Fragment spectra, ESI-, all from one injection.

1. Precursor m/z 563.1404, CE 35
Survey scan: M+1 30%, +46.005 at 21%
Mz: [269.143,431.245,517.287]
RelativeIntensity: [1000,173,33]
Composition C26H27O14-; not identified further. A better scan would help confirm this. Some main peaks are unassigned, so the spectrum may be mixed. Retention 66.9 min.

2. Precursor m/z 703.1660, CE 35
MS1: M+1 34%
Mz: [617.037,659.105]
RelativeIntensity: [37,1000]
Formula candidates: C28H35N2O17S- (score 0.47, explains 81%). Retention 67.0 min.

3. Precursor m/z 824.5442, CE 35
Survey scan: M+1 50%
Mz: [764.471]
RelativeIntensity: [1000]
Best ion formula, uncertain: C45H79NO10P-. A better scan would help confirm this. Some main peaks are unassigned, so the spectrum may be mixed. Retention 67.3 min.

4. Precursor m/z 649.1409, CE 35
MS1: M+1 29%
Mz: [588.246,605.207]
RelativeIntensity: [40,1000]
Best ion formula, uncertain: C29H29O17-. A better scan would help confirm this. Some main peaks are unassigned, so the spectrum may be mixed. Retention 67.6 min.

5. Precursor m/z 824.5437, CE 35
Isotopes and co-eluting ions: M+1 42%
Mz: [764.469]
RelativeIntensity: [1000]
Best ion formula, uncertain: C45H79NO10P-. A better scan would help confirm this. Retention 67.9 min.

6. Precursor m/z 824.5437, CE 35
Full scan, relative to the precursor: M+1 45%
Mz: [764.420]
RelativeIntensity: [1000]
Best ion formula, uncertain: C45H79NO10P-. A better scan would help confirm this. Some main peaks are unassigned, so the spectrum may be mixed. Retention 69.1 min.

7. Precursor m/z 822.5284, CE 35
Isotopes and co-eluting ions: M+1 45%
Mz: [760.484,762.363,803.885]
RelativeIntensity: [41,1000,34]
Best ion formula, uncertain: C45H77NO10P-. Some main peaks are unassigned, so the spectrum may be mixed. Retention 69.7 min.

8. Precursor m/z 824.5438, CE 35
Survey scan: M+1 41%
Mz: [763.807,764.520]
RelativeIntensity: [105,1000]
Composition C45H79NO10P-; not identified further. Retention 70.2 min.

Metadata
Listed for the study as a whole: Petroselinum crispum, blank sample
Instrument: LTQ-FT (Thermo Fisher Scientific)
Sample metadata: cultivar: Paramount; tissue: shoot; organism: Petroselinum crispum
Study: LC-MS analysis of parsley
Repository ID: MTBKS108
